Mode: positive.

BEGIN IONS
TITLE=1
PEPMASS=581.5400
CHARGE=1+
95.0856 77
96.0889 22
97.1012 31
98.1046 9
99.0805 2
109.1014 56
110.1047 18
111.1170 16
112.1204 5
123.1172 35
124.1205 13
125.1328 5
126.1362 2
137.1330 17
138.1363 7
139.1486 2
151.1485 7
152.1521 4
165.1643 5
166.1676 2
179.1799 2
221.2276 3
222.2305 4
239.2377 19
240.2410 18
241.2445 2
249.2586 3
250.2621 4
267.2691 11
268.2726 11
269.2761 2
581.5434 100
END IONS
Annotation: Formula candidates: C39H69N2O+ 0.14. By mass alone: 165.1643 C12H21+, 151.1485 C11H19+, 137.1330 C10H17+, 125.1328 C9H17+, 123.1172 C9H15+, 111.1170 C8H15+, 109.1014 C8H13+, 97.1012 C7H13+, 95.0856 C7H11+. tR 1443 s.

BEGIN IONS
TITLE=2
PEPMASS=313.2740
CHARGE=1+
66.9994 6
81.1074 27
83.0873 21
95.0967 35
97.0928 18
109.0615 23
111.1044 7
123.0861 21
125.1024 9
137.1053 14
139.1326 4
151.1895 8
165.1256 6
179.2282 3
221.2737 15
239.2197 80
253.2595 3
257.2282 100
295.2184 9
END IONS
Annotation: The ion is C19H37O3+. tR 1445 s.

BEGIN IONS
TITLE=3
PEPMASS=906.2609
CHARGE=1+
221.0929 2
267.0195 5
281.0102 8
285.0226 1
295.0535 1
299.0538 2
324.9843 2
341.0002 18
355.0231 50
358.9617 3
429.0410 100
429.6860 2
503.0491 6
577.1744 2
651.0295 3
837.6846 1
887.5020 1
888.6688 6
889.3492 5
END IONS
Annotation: Likely siloxane background ion. A better scan would help confirm this. Estimated probability 0.93. tR 1446 s.

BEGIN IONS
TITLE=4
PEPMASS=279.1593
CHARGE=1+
95.1026 1
109.0999 1
147.9596 1
149.0238 100 C8H5O3+
149.9773 2
168.9772 1
194.0730 1
233.0773 1
269.2448 2
END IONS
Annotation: Tentatively Dibutyl phthalate, CCCCOC(=O)c1ccccc1C(=O)OCCCC or a related isomer (C16H22O4, [M+H]+). Estimated probability 0.52. tR 1447 s.
Chance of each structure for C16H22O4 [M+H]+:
- Dibutyl phthalate, CCCCOC(=O)c1ccccc1C(=O)OCCCC, p=0.52
- Diisobutyl phthalate, CC(C)COC(=O)c1ccccc1C(=O)OCC(C)C, p=0.06
- Octyl hydrogen phthalate, CCCCCCCCOC(=O)c1ccccc1C(=O)O, p=0.03
- none of these, p=0.39

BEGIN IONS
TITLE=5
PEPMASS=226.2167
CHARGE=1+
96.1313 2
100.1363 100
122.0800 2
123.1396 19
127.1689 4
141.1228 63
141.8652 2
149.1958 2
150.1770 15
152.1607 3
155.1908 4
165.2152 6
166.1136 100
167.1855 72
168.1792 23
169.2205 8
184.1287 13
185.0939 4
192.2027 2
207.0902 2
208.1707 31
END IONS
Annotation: Best ion formula, uncertain: C14H28NO+. A better scan would help confirm this. Some main peaks are unassigned, so the spectrum may be mixed. tR 1452 s.

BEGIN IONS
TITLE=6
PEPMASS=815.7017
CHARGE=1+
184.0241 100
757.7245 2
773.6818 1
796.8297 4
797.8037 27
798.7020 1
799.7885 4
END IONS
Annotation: Best ion formula, uncertain: C47H96N2O6P+. tR 1455 s.

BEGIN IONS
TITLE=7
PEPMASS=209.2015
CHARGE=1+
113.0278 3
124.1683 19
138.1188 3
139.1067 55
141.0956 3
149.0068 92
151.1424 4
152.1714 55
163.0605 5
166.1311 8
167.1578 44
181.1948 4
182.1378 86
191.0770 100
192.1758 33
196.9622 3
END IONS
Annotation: The ion is C13H25N2+. A better scan would help confirm this. tR 1466 s.

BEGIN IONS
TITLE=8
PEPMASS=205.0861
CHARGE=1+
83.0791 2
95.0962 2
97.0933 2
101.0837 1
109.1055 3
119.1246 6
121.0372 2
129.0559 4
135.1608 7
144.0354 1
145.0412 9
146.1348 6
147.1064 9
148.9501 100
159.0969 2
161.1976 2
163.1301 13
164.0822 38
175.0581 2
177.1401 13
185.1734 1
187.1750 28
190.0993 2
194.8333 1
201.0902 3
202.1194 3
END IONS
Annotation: Best ion formula, uncertain: C12H13O3+. A better scan would help confirm this. Some main peaks are unassigned, so the spectrum may be mixed. tR 1470 s.

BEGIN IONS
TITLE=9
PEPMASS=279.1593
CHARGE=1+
102.1389 1
149.0238 100 C8H5O3+
156.0316 2
183.1961 1
200.8840 2
208.0377 2
219.1908 2
279.1559 4
END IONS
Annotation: Ion C16H23O4+, likely [M+H]+ of C16H22O4; structure open. Estimated probability 0.90. tR 1472 s.
Chance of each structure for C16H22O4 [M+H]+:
- Diisobutyl phthalate, CC(C)COC(=O)c1ccccc1C(=O)OCC(C)C, p=0.30
- Dibutyl phthalate, CCCCOC(=O)c1ccccc1C(=O)OCCCC, p=0.06
- Octyl hydrogen phthalate, CCCCCCCCOC(=O)c1ccccc1C(=O)O, p=0.05
- none of these, p=0.59

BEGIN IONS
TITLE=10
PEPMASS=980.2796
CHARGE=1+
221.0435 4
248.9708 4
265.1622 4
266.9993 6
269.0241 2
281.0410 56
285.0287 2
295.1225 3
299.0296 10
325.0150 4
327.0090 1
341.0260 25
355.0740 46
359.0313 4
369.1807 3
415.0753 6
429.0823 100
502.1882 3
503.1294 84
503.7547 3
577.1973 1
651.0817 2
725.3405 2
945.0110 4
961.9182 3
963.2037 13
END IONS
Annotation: Likely siloxane background ion. A better scan would help confirm this. Estimated probability 0.93. tR 1473 s.

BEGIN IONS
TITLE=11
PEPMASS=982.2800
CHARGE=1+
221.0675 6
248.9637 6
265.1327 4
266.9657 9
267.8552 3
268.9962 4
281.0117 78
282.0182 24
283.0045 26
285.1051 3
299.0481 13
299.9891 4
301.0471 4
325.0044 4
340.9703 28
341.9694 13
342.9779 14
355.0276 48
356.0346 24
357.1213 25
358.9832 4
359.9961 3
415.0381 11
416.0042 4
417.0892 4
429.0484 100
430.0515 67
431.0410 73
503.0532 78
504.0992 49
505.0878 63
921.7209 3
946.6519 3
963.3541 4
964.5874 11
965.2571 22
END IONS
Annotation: Likely siloxane background ion. A better scan would help confirm this. Estimated probability 0.93. tR 1474 s.

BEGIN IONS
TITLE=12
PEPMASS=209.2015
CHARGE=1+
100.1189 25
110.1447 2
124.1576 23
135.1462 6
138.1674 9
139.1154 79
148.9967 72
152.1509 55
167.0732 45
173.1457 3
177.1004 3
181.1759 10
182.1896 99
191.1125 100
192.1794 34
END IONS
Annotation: Best ion formula, uncertain: C13H25N2+. A better scan would help confirm this. tR 1491 s.

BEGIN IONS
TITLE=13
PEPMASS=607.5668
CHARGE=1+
95.0856 32 C7H11+
96.0889 2
97.1012 17 C7H13+
98.1045 1
99.0805 1
109.1014 24 C8H13+
110.1047 1
111.1170 10 C8H15+
112.1204 1
123.1172 16 C9H15+
124.1202 1
125.1328 2 C9H17+
137.1330 8 C10H17+
138.1362 1
151.1487 3 C11H19+
165.1645 2 C12H21+
179.1799 1 C13H23+
193.1957 1
207.2118 1
249.2587 4 C18H33+
250.2619 1
267.2692 16 C18H35O+
268.2727 3
341.3067 1
607.5685 100 C39H75O4+ precursor
END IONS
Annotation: The ion is C39H75O4+. Likely class: Glycerolipids. Estimated probability 1.00. tR 1492 s.

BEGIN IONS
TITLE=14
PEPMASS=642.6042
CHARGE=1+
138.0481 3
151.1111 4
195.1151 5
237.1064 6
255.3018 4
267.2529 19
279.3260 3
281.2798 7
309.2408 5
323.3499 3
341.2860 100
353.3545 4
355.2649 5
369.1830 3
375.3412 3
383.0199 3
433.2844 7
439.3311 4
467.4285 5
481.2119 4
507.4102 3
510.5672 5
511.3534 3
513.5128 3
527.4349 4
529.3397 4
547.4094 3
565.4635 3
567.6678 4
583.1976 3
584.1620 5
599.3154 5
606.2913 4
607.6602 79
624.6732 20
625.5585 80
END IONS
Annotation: Best ion formula, uncertain: C39H80NO5+. tR 1493 s.

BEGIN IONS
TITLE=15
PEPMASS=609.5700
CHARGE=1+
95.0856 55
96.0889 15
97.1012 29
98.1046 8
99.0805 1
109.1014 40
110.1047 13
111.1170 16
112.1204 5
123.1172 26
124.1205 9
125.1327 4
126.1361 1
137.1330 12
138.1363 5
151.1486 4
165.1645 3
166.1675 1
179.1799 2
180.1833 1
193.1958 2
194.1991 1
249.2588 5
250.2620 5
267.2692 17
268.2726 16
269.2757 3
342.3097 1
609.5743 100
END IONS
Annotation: By mass alone: 151.1486 C11H19+, 137.1330 C10H17+, 125.1327 C9H17+, 123.1172 C9H15+, 111.1170 C8H15+, 109.1014 C8H13+, 97.1012 C7H13+, 95.0856 C7H11+. tR 1494 s.

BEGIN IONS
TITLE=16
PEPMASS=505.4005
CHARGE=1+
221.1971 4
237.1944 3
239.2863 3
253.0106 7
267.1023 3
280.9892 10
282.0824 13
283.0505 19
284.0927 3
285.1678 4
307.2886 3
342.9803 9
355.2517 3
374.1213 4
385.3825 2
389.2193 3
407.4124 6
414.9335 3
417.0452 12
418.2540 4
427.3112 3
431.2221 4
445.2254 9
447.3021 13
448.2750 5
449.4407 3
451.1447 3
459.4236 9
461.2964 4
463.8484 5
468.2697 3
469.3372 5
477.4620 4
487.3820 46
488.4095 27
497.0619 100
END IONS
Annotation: Best ion formula, uncertain: C30H53N2O4+. A better scan would help confirm this. Some main peaks are unassigned, so the spectrum may be mixed. tR 1497 s.

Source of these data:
Species: Homo sapiens
Acquired on: LTQ Velos ETD
Study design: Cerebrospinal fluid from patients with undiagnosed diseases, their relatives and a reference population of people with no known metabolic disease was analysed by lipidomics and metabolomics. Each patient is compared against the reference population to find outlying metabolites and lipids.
Sample metadata: clinical group: reference population, no known metabolic disease; material: cerebrospinal fluid; method: LC-MS/MS lipidomics, positive mode
Title: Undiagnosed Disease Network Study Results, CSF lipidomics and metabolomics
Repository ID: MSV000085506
